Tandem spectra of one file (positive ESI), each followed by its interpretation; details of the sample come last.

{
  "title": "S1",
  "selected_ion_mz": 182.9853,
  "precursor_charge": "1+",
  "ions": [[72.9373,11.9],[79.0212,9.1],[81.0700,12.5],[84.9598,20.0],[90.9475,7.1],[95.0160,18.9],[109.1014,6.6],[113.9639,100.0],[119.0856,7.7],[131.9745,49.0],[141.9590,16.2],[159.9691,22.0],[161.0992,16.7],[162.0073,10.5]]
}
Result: Reads as inorganic or metal-containing ion. Eluted at 2.2 min.

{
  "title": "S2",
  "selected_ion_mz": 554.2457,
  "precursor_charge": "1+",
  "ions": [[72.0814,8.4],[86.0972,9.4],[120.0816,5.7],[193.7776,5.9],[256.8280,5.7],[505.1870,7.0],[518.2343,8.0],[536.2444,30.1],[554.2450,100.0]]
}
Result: Fragments with one fitting formula: 120.0816 C8H10N+, 86.0972 C5H12N+, 72.0814 C4H10N+. Eluted at 2.3 min.

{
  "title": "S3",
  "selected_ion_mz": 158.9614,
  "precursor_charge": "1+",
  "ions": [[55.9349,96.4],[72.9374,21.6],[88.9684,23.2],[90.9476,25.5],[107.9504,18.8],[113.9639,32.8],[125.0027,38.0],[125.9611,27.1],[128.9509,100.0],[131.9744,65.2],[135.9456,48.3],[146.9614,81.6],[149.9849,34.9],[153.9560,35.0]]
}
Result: Reads as inorganic or metal-containing ion. Eluted at 2.2 min.

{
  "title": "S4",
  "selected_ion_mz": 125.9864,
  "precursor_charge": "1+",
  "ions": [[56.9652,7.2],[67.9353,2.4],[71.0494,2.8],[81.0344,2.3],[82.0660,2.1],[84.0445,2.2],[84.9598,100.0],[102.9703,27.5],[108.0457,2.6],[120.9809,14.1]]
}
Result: Probably not a sample metabolite as such: calcium adduct ion, CaC3H4NO2+. Eluted at 2.3 min.

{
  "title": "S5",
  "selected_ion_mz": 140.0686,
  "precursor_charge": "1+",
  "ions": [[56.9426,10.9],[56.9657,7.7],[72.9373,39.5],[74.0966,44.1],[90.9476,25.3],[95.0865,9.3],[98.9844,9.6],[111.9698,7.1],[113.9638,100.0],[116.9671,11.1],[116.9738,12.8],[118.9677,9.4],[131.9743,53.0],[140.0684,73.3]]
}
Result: No annotation. Eluted at 2.4 min.

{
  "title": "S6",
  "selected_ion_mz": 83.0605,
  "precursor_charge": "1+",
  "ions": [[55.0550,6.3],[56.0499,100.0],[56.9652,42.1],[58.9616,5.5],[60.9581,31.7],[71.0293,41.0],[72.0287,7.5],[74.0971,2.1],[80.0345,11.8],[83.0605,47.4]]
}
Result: Ion formula C4H7N2+; adduct and structure open. This scan alone may not settle the call. Eluted at 2.4 min.

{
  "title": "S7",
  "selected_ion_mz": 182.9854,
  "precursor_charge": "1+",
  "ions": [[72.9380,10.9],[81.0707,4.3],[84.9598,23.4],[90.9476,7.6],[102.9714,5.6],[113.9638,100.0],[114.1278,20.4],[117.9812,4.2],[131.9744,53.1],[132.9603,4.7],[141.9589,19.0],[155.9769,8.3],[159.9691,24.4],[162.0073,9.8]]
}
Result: Reads as inorganic or metal-containing ion. Eluted at 2.4 min.

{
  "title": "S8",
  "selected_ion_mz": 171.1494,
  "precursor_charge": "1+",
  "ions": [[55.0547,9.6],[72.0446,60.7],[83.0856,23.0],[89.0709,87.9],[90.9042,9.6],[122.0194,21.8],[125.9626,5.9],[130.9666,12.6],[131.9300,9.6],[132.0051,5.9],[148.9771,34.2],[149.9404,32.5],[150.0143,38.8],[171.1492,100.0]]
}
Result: [M+H]+ of C9H18N2O; best candidate, uncertain: 3-Cyclohexyl-1,1-dimethylurea, CN(C)C(=O)NC1CCCCC1. Eluted at 2.3 min.
Peaks:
- m/z 171.1492 C9H19N2O+ precursor
- m/z 89.0709 C3H9N2O+ (C6H10 lost)
- m/z 83.0856 C6H11+ (C3H8N2O lost)
- m/z 72.0446 C3H6NO+ (C6H13N lost)
- m/z 55.0547 C4H7+ (C5H12N2O lost)
Possible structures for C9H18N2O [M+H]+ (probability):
- 3-Cyclohexyl-1,1-dimethylurea, CN(C)C(=O)NC1CCCCC1: 0.53
- other: 0.47

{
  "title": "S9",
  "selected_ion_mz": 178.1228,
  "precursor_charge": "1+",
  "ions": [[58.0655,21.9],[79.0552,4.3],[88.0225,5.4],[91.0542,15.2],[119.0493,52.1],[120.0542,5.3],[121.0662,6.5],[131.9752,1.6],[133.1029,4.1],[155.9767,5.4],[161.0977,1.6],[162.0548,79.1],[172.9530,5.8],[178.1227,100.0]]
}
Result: C11H16NO+; most likely C11H15NO as [M+H]+. No structure assigned. Eluted at 2.3 min.
Peaks:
- m/z 178.1227 C11H16NO+ precursor
- m/z 119.0493 C8H7O+ (C3H9N lost)
- m/z 91.0542 C7H7+ (C4H9NO lost)
- m/z 79.0552 C6H7+ (C5H9NO lost)
- m/z 58.0655 C3H8N+ (C8H8O lost)

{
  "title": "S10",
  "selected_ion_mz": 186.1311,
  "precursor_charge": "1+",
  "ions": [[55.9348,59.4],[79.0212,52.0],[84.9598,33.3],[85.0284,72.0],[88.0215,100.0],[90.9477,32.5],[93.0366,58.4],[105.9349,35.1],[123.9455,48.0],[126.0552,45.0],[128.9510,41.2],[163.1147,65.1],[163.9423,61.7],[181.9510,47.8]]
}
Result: Tentative composition C10H20NS+. Some main peaks are unassigned, so the spectrum may be mixed. Eluted at 2.3 min.

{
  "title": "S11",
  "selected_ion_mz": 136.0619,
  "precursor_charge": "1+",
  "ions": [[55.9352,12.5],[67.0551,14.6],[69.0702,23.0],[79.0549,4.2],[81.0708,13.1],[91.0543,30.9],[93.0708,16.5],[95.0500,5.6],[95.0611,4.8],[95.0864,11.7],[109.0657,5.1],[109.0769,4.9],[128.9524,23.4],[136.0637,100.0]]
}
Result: Tentative composition C5H6N5+. This scan alone may not settle the call. Eluted at 2.4 min.

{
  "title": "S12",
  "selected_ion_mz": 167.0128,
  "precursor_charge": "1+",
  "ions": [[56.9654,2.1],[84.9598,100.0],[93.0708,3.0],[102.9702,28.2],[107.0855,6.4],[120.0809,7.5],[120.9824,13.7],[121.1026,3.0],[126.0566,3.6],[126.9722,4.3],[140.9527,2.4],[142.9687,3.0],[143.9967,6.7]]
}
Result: Probably not a sample metabolite as such: calcium adduct ion, CaC5H7N2O2+. This scan alone may not settle the call. Eluted at 2.4 min.

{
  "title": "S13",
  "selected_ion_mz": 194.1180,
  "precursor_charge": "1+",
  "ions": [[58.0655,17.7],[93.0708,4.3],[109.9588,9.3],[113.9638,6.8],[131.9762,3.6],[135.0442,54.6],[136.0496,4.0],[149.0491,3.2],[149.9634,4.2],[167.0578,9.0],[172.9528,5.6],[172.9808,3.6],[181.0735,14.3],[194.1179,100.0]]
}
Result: C11H16NO2+; most likely C11H15NO2 as [M+H]+. No structure assigned. Eluted at 2.3 min.
Peaks:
- m/z 194.1179 C11H16NO2+ precursor
- m/z 135.0442 C8H7O2+ (C3H9N lost)
- m/z 93.0708 C7H9+ (C4H7NO2 lost)
- m/z 58.0655 C3H8N+ (C8H8O2 lost)

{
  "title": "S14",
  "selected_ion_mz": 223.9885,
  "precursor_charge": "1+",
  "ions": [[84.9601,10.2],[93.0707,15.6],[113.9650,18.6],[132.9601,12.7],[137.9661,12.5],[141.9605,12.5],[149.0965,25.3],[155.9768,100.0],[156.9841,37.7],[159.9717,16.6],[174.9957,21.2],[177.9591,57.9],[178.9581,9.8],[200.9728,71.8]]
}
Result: Reads as inorganic or metal-containing ion. Eluted at 2.4 min.

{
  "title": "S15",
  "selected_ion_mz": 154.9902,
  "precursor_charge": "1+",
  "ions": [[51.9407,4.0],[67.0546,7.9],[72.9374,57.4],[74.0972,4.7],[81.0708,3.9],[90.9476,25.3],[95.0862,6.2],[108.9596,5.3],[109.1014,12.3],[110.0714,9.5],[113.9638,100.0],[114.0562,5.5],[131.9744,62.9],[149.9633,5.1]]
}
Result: Reads as inorganic or metal-containing ion. Eluted at 2.2 min.

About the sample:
Source: Mus musculus
Instrument: Q-Exactive
Preparation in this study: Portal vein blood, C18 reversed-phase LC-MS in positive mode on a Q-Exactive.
Run details: genotype: LDLR knockout; treatment: air (control); medium: high-fat diet; latitude and longitude as deposited: 32.84 N, 117.26 W; material: portal vein blood; method: C18 reversed-phase, positive mode, Q-Exactive; time: 8 weeks
Study: Mouse Blood Metabolites
Repository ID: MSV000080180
